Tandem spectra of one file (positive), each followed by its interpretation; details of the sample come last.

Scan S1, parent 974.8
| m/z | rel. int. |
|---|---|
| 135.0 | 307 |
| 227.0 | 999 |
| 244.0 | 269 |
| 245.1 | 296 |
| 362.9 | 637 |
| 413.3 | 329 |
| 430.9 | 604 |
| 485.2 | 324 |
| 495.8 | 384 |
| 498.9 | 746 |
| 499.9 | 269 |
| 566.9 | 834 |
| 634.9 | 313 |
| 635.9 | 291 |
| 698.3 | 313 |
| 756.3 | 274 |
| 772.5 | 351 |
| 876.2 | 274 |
Ion formula probably C63H108NO6+. A better scan would help confirm this. Retention 10.5 min.

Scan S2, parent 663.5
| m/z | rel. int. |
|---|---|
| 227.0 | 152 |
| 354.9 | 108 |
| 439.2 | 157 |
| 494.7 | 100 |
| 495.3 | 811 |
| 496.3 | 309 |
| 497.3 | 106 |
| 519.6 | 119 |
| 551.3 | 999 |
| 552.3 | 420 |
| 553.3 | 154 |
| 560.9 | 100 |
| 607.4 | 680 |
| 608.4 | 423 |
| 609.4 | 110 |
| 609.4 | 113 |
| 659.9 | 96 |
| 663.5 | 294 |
[M+H]+ of C42H63O4P; best candidate, uncertain: Tris(2,4-di-tert-butylphenyl)phosphate, CC(C)(C)c1ccc(OP(=O)(Oc2ccc(C(C)(C)C)cc2C(C)(C)C)Oc2ccc(C(C)(C)C)cc2C(C)(C)C)c(C(C)(C)C)c1. Class: Organic phosphoric acids and derivatives. (p = 0.52). Retention 11.2 min.
Possible structures for C42H63O4P [M+H]+ (probability): Tris(2,4-di-tert-butylphenyl)phosphate, CC(C)(C)c1ccc(OP(=O)(Oc2ccc(C(C)(C)C)cc2C(C)(C)C)Oc2ccc(C(C)(C)C)cc2C(C)(C)C)c(C(C)(C)C)c1 (0.52) | tris(2,6-ditert-butylphenyl) phosphate, CC(C)(C)c1cccc(C(C)(C)C)c1OP(=O)(Oc1c(C(C)(C)C)cccc1C(C)(C)C)Oc1c(C(C)(C)C)cccc1C(C)(C)C (0.05) | none of these (0.43)

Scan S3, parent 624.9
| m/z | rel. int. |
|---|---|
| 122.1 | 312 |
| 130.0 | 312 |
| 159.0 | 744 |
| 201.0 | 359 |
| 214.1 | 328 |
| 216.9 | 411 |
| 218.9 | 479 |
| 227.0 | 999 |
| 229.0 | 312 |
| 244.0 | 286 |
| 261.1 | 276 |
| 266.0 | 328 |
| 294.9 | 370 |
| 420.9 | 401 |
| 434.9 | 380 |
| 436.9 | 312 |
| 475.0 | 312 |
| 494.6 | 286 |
Reads as inorganic or metal-containing ion. (p = 0.65). Retention 10.9 min.

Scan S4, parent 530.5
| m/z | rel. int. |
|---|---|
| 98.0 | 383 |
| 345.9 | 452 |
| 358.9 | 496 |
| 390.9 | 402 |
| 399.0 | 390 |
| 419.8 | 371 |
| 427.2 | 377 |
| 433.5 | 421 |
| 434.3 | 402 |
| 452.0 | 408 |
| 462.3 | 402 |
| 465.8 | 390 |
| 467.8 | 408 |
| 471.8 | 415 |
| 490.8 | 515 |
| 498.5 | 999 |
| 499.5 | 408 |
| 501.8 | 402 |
Reads as inorganic or metal-containing ion. (p = 0.65). Retention 13.9 min.

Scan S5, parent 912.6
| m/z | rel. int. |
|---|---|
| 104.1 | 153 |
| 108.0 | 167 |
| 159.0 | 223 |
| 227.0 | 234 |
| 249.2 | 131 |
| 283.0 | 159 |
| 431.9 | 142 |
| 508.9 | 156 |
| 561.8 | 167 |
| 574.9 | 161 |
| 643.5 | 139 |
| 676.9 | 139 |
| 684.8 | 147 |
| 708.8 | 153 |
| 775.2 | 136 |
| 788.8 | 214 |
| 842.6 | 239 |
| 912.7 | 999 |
Ion formula probably C48H91NNaO13+. Another ion of the same compound would help confirm this. Retention 10.1 min.

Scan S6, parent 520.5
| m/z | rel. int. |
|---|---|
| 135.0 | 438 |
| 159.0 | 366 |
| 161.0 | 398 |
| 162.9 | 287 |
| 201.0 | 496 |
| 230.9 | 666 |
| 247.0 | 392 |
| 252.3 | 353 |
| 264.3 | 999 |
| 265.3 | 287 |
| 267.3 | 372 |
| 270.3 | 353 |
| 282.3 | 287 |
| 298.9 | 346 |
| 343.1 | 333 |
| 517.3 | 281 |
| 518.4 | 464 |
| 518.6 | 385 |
Ion formula probably C34H66NO2+. A better scan would help confirm this. Retention 11.0 min.

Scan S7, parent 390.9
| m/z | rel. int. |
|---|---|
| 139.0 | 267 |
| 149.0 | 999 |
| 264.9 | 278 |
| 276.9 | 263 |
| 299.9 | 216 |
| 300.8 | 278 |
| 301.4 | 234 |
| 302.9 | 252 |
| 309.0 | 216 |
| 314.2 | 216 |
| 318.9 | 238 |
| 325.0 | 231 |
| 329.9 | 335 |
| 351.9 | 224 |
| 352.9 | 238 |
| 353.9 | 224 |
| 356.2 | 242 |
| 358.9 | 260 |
Reads as inorganic or metal-containing ion. (p = 0.65). Retention 13.5 min.

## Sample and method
Organism: Homo sapiens
Acquired on: maXis
Material: sputum
Extract: ethyl acetate then methanol
Method: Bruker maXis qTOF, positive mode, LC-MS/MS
Clinical group: cystic fibrosis
Study: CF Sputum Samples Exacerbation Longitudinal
